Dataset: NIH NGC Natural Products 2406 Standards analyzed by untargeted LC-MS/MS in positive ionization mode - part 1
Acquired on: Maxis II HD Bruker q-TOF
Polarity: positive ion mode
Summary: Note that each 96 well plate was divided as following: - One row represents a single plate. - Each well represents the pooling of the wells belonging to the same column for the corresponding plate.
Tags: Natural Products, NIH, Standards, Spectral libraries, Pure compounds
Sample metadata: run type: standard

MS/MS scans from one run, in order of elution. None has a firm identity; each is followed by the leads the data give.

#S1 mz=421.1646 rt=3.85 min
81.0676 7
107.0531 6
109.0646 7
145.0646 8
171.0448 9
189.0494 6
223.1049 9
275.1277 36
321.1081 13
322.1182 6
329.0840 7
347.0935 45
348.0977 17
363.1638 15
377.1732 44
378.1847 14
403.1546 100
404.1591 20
C25H25O6+; most likely C25H24O6 as [M+H]+. No structure assigned. Estimated probability 0.75.
Candidates for C25H24O6 [M+H]+, with the chance of each: Calophyllic acid, CC1Oc2c3c(c(C(=CC(=O)O)c4ccccc4)c(O)c2C(=O)C1C)OC(C)(C)C=C3, p=0.48 | none of these, p=0.52
Fragment ions: 109.0646: C7H9O+ | 145.0646: C10H9O+ | 171.0448: C11H7O2+ | 275.1277: C16H19O4+ | 347.0935: C21H15O5+ (loss of C4H10O) | 377.1732: C24H25O4+ (loss of CO2) | 403.1546: C25H23O5+ (loss of H2O)

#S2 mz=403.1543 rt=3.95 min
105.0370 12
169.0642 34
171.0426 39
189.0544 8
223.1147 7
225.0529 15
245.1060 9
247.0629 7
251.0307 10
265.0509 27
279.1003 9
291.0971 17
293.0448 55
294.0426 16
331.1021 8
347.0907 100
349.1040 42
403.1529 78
Tentative composition C25H23O5+. Estimated probability 0.68.
Fragment ions: 169.0642: C12H9O+ | 171.0426: C11H7O2+ | 189.0544: C11H9O3+ | 225.0529: C14H9O3+ | 247.0629: C13H11O5+ | 265.0509: C16H9O4+ | 279.1003: C18H15O3+ | 293.0448: C17H9O5+ | 347.0907: C21H15O5+ (loss of C4H8) | 349.1040: C21H17O5+ (loss of C4H6) | 403.1529: C25H23O5+ precursor

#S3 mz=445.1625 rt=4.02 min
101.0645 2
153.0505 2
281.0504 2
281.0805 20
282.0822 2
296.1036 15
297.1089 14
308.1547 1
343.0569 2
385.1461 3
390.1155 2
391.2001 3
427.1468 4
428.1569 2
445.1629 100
Tentatively CC1Oc2c(c(O)c3c(c2C(CC(=O)O)c2ccccc2)OC(C)(C)C=C3)C(=O)C1C or a related isomer (C25H26O6, [M+Na]+). Likely class: Benzopyrans. Estimated probability 0.68.
Candidates for C25H26O6 [M+Na]+, with the chance of each: CC1Oc2c(c(O)c3c(c2C(CC(=O)O)c2ccccc2)OC(C)(C)C=C3)C(=O)C1C, p=0.46 | CC1Oc2c3c(c(C(CC(=O)O)c4ccccc4)c(O)c2C(=O)C1C)OC(C)(C)C=C3, p=0.11 | none of these, p=0.43
Fragment ions: 153.0505: C6H10NaO3+ | 343.0569: C19H12NaO5+ | 385.1461: C25H21O4+ (loss of H5NaO2) | 427.1468: C25H24NaO5+ (loss of H2O) | 445.1629: C25H26NaO6+ precursor

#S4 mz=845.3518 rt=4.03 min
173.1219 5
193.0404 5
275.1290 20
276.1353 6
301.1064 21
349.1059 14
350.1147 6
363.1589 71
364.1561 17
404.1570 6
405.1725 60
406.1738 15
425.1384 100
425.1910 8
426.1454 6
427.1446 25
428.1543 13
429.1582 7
Tentative composition C50H53O12+. This ion alone may not settle the call. Estimated probability 0.69.
Fragment ions: 275.1290: C16H19O4+ | 301.1064: C17H17O5+ | 349.1059: C21H17O5+ | 363.1589: C23H23O4+ | 425.1384: C27H21O5+ | 427.1446: C34H19+ | 429.1582: C23H25O8+

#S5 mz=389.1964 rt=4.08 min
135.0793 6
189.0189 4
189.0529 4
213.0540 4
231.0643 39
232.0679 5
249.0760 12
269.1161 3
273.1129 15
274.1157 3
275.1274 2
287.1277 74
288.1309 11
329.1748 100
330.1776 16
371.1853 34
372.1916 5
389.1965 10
Tentatively CCCC(CC(=O)O)c1c(O)c2c(c3c1OC(C)(C)C=C3)OC(C)C(C)C2=O or a related isomer (C22H28O6, [M+H]+). Likely class: Benzopyrans. Estimated probability 0.67.
Candidates for C22H28O6 [M+H]+, with the chance of each: CCCC(CC(=O)O)c1c2c(c(O)c3c1OC(C)C(C)C3=O)C=CC(C)(C)O2, p=0.27 | CCCC(CC(=O)O)c1c(O)c2c(c3c1OC(C)(C)C=C3)OC(C)C(C)C2=O, p=0.17 | CCCC(CC(=O)O)C1=CC(C)(C)Oc2cc(O)c3c(c21)OC(C)C(C)C3=O, p=0.03 | none of these, p=0.53
Fragment ions: 135.0793: C9H11O+ | 213.0540: C13H9O3+ | 231.0643: C13H11O4+ | 249.0760: C13H13O5+ | 273.1129: C16H17O4+ | 287.1277: C17H19O4+ | 329.1748: C20H25O4+ (loss of C2H4O2) | 371.1853: C22H27O5+ (loss of H2O) | 389.1965: C22H29O6+ precursor

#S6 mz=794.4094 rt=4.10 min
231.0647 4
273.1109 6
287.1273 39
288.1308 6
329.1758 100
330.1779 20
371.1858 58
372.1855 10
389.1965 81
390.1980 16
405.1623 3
Tentatively CCCC(CC(=O)O)c1c(O)c2c(c3c1OC(C)(C)C=C3)OC(C)C(C)C2=O or a related isomer (C22H28O6, [2M+NH4]+). Likely class: Benzopyrans. This ion alone may not settle the call. Estimated probability 0.61.
Fragment ions: 273.1109: C16H17O4+ | 287.1273: C17H19O4+ | 329.1758: C20H25O4+ | 371.1858: C22H27O5+ | 372.1855: C14H30NO10+ | 389.1965: C22H29O6+

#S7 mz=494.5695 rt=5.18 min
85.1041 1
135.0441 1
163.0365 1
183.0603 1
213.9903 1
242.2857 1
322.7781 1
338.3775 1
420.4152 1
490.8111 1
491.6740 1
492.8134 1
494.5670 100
Tentative composition C34H72N+. A better scan would help confirm this.
